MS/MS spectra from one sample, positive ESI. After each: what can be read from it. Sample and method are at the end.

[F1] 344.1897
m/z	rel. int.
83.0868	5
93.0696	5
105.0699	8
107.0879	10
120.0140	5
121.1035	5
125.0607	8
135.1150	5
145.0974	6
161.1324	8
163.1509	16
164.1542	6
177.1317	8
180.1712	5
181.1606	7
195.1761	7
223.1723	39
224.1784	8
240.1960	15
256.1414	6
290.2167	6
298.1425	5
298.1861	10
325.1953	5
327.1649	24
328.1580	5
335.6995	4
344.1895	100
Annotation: C17H30NO4S+; most likely C17H29NO4S as [M+H]+. No structure assigned. A better scan would help confirm this. Elutes at 5.5 min.
Peak assignments: 83.0868: C6H11+ | 93.0696: C7H9+ | 105.0699: C8H9+ | 121.1035: C9H13+ | 125.0607: C7H9O2+ | 161.1324: C12H17+ loss of C5H13NO4S | 177.1317: C9H21OS+ loss of C8H9NO3 | 181.1606: C12H21O+ loss of C5H9NO3S | 195.1761: C13H23O+ loss of C4H7NO3S | 223.1723: C14H23O2+ loss of C3H7NO2S | 240.1960: C14H26NO2+ loss of C3H4O2S | 298.1861: C16H28NO2S+ loss of CH2O2 | 327.1649: C17H27O4S+ loss of NH3 | 328.1580: C16H26NO4S+ loss of CH4 | 344.1895: C17H30NO4S+ (precursor)

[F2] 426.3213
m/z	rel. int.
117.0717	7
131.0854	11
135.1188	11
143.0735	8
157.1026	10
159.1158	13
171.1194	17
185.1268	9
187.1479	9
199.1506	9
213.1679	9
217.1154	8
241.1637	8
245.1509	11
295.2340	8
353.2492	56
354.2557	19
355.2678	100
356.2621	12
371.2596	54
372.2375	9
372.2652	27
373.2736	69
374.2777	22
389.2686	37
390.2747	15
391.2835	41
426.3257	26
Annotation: [M+NH4]+ of C24H40O5; probably cholic acid, CC(CCC(=O)O)C1CCC2C3C(O)CC4CC(O)CCC4(C)C3CC(O)C12C or a near isomer. Elutes at 5.5 min.
Candidates for C24H40O5 [M+NH4]+, with the chance of each: cholic acid, CC(CCC(=O)O)C1CCC2C3C(O)CC4CC(O)CCC4(C)C3CC(O)C12C: 0.14 | Muricholic acid, CC(CCC(=O)O)C1CCC2C3C(O)C(O)C4CC(O)CCC4(C)C3CCC12C: 0.06 | 1,3,12-Trihydroxycholan-24-oic acid, CC(CCC(=O)O)C1CCC2C3CCC4CC(O)CC(O)C4(C)C3CC(O)C12C: 0.04 | something else: 0.76
Peak assignments: 117.0717: C9H9+ | 131.0854: C10H11+ | 135.1188: C10H15+ | 157.1026: C12H13+ | 159.1158: C12H15+ | 171.1194: C13H15+ | 187.1479: C14H19+ | 199.1506: C15H19+ | 355.2678: C24H35O2+ loss of H9NO3 | 356.2621: C23H34NO2+ loss of CH10O3 | 373.2736: C24H37O3+ loss of 2 H2O + NH3 | 391.2835: C24H39O4+ loss of H2O + NH3 | 426.3257: C24H44NO5+ (precursor)

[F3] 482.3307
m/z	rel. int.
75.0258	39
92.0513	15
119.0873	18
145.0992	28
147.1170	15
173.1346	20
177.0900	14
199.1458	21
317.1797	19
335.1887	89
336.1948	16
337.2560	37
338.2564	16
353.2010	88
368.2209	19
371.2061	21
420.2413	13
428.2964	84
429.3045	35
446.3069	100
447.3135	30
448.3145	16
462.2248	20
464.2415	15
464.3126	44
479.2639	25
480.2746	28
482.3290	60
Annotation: [M+H]+ of C27H47NO4S; a weak lead is CSCCNC(=O)CCC(C)C1CCC2C3C(O)CC4CC(O)CCC4(C)C3CC(O)C12C or something close to it. Likely class: Steroids and steroid derivatives. A better scan would help confirm this. Elutes at 5.5 min.
Candidates for C27H47NO4S [M+H]+, with the chance of each: CSCCNC(=O)CCC(C)C1CCC2C3C(O)CC4CC(O)CCC4(C)C3CC(O)C12C: 0.37 | CSCCNC(=O)CCC(C)C1CCC2C3C(O)C(O)C4CC(O)CCC4(C)C3CCC12C: 0.11 | something else: 0.52
Peak assignments: 75.0258: C3H7S+ | 92.0513: C6H6N+ | 119.0873: C9H11+ | 147.1170: C11H15+ | 173.1346: C13H17+ | 177.0900: C11H13O2+ | 317.1797: C16H29O4S+ loss of C11H19N | 429.3045: C24H45O4S+ loss of C3H3N | 446.3069: C27H44NO2S+ loss of 2 H2O | 482.3290: C27H48NO4S+ (precursor)

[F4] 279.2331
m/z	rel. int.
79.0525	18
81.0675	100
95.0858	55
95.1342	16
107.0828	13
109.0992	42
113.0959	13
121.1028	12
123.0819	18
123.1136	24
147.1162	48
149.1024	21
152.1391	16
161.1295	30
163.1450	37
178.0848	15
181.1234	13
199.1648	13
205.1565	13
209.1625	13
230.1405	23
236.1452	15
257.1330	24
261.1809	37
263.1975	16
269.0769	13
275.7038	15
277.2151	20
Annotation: Fragments with one fitting formula: 121.1028 C9H13+. Elutes at 5.5 min.

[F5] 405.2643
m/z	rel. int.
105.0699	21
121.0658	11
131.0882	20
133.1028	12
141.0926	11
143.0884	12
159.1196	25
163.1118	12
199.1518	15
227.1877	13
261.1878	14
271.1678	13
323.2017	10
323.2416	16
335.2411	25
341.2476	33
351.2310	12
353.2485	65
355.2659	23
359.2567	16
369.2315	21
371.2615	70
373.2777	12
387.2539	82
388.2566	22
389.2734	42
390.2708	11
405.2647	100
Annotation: Tentative composition C24H37O5+. Elutes at 5.6 min.

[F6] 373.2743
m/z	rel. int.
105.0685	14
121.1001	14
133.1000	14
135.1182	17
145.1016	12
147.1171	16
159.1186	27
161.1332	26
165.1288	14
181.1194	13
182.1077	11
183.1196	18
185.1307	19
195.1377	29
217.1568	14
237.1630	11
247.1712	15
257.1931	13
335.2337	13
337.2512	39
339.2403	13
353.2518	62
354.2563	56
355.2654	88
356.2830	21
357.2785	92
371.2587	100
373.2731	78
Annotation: Composition C24H37O3+; not identified further. Elutes at 5.6 min.

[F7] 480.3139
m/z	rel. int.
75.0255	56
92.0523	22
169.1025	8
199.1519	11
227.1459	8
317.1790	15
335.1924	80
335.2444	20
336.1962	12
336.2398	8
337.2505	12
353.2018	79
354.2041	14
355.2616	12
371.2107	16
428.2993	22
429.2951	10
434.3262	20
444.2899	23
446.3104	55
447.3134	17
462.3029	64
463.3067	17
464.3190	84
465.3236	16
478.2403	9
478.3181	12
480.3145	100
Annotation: Tentative composition C27H46NO4S+. A better scan would help confirm this. Elutes at 5.6 min.
Peak assignments: 75.0255: C3H7S+ | 92.0523: C3H10NS+ | 169.1025: C13H13+ | 199.1519: C12H23S+ | 335.2444: C21H35OS+ loss of C6H11NO3 | 336.2398: C20H34NOS+ loss of C7H12O3 | 337.2505: C24H33O+ loss of C3H13NO3S | 355.2616: C24H35O2+ loss of C3H11NO2S | 434.3262: C26H44NO4+ loss of CH2S | 462.3029: C27H44NO3S+ loss of H2O | 480.3145: C27H46NO4S+ (precursor)

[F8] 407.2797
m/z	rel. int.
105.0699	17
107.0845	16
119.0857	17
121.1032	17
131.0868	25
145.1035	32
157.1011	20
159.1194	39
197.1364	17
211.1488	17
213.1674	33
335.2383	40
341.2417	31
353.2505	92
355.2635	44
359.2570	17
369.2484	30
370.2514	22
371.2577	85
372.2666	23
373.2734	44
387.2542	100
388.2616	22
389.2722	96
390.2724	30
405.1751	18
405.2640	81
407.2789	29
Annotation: C24H39O5+; most likely C24H38O5 as [M+H]+. No structure assigned. Likely class: Steroids and steroid derivatives. Elutes at 5.6 min.
Peak assignments: 105.0699: C8H9+ | 107.0845: C8H11+ | 119.0857: C9H11+ | 121.1032: C9H13+ | 131.0868: C10H11+ | 145.1035: C11H13+ | 157.1011: C12H13+ | 159.1194: C12H15+ | 211.1488: C16H19+ loss of C8H20O5 | 335.2383: C24H31O+ loss of H8O4 | 353.2505: C24H33O2+ loss of 3 H2O | 359.2570: C23H35O3+ loss of CH4O2 | 371.2577: C24H35O3+ loss of 2 H2O | 389.2722: C24H37O4+ loss of H2O | 407.2789: C24H39O5+ (precursor)

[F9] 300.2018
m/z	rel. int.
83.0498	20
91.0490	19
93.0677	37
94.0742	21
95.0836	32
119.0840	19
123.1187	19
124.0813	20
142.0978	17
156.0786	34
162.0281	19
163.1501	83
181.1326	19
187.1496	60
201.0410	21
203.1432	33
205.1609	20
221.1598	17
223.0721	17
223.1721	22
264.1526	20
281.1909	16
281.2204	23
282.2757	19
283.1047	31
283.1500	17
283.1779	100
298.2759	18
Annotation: Tentative composition C16H30NO2S+. A better scan would help confirm this. Elutes at 5.6 min.

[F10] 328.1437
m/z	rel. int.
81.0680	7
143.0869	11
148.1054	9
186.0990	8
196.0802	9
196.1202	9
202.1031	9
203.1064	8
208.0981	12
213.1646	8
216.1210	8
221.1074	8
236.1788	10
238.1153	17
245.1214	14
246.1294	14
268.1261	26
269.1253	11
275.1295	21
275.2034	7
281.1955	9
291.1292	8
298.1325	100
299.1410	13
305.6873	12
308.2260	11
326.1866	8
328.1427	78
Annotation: Mass differences fit CH2O to 298.1325. Fragments with one fitting formula: 143.0869 C11H11+. Elutes at 5.6 min.

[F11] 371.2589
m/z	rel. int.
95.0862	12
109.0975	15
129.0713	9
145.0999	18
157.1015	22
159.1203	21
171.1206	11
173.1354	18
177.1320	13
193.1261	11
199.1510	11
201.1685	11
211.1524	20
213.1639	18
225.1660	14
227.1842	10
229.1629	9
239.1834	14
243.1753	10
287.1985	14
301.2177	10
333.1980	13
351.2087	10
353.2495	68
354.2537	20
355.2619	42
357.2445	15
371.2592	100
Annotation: Composition C24H35O3+; not identified further. Elutes at 5.6 min.

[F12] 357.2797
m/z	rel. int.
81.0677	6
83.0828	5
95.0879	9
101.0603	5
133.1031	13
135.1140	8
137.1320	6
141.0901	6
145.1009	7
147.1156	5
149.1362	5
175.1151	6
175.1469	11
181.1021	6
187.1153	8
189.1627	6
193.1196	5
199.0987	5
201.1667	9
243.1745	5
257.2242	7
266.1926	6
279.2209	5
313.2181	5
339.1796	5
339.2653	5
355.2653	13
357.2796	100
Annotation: Tentative composition C24H37O2+. Elutes at 5.6 min.

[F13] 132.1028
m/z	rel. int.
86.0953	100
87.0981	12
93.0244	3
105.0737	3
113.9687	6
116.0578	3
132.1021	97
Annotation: [M+H]+ of C6H13NO2; a weak lead is Leucine, CC(C)CC(N)C(=O)O or something close to it. Likely class: Carboxylic acids and derivatives. Elutes at 5.7 min.
Candidates for C6H13NO2 [M+H]+, with the chance of each: Leucine, CC(C)CC(N)C(=O)O: 0.61 | Isoleucine, CCC(C)C(N)C(=O)O: 0.07 | something else: 0.32
Peak assignments: 86.0953: C5H12N+ loss of CH2O2 | 132.1021: C6H14NO2+ (precursor)

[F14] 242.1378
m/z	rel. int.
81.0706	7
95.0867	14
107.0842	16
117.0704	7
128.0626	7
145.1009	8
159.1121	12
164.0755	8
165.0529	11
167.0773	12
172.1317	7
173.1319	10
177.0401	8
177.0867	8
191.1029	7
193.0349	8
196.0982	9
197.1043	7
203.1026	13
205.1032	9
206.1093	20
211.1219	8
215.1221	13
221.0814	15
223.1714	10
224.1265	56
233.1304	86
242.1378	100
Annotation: Mass differences fit H2O to 224.1265. Fragments with one fitting formula: 95.0867 C7H11+, 81.0706 C6H9+. Elutes at 5.8 min.

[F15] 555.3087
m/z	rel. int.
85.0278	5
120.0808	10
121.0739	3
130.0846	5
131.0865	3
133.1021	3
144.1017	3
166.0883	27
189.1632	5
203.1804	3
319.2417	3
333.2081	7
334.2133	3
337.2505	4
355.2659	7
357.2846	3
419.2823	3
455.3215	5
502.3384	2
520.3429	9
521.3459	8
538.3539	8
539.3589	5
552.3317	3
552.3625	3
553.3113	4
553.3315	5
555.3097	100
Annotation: Fragments with one fitting formula: 133.1021 C10H13+, 131.0865 C10H11+. Elutes at 5.8 min.

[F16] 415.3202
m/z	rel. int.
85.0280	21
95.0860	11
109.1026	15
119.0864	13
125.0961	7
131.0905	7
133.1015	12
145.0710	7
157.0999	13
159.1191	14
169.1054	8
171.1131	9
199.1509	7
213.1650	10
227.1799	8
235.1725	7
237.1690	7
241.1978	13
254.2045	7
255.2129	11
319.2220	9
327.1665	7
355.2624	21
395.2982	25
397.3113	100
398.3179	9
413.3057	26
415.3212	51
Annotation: Composition C27H43O3+; not identified further. A better scan would help confirm this. Elutes at 5.9 min.
Peak assignments: 85.0280: C4H5O2+ | 95.0860: C7H11+ | 109.1026: C8H13+ | 119.0864: C9H11+ | 125.0961: C8H13O+ | 133.1015: C10H13+ | 159.1191: C12H15+ | 199.1509: C15H19+ | 213.1650: C16H21+ | 227.1799: C17H23+ loss of C10H20O3 | 235.1725: C15H23O2+ loss of C12H20O | 241.1978: C18H25+ loss of C9H18O3 | 255.2129: C19H27+ loss of C8H16O3 | 355.2624: C24H35O2+ loss of C3H8O | 397.3113: C27H41O2+ loss of H2O | 415.3212: C27H43O3+ (precursor)

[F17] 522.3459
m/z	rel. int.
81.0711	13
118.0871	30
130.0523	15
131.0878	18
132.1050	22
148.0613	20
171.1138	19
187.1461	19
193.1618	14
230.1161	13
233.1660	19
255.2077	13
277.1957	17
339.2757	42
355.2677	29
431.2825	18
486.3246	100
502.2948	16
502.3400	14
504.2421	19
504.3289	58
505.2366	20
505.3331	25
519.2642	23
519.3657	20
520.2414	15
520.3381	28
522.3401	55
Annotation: Tentative composition C29H48NO7+. A better scan would help confirm this. Elutes at 5.9 min.

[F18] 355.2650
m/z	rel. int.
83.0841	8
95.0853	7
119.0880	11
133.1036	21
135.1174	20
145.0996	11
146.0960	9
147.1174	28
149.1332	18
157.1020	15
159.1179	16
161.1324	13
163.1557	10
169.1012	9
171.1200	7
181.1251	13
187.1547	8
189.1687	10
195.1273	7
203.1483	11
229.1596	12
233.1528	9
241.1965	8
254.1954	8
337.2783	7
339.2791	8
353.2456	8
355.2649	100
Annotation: Tentative composition C24H35O2+. Elutes at 5.9 min.
Peak assignments: 95.0853: C7H11+ | 133.1036: C10H13+ | 135.1174: C10H15+ | 147.1174: C11H15+ | 149.1332: C11H17+ | 157.1020: C12H13+ loss of C12H22O2 | 159.1179: C12H15+ loss of C12H20O2 | 161.1324: C12H17+ loss of C12H18O2 | 169.1012: C13H13+ loss of C11H22O2 | 181.1251: C11H17O2+ loss of C13H18 | 229.1596: C16H21O+ loss of C8H14O | 233.1528: C15H21O2+ loss of C9H14 | 241.1965: C18H25+ loss of C6H10O2 | 355.2649: C24H35O2+ (precursor)

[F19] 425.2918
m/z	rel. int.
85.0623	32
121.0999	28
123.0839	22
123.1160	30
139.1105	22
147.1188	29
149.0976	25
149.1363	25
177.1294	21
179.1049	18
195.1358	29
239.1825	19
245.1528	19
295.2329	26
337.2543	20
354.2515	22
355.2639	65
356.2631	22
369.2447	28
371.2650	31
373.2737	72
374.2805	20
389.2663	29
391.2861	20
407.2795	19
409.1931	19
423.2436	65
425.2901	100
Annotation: Tentative composition C24H41O6+. Elutes at 5.9 min.

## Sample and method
Source: Mus musculus
Mass spectrometer: maXis
Preparation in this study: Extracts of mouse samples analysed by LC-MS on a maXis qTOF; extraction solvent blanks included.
Model: MUP-uPA
Genotype: Rag1 knockout
Data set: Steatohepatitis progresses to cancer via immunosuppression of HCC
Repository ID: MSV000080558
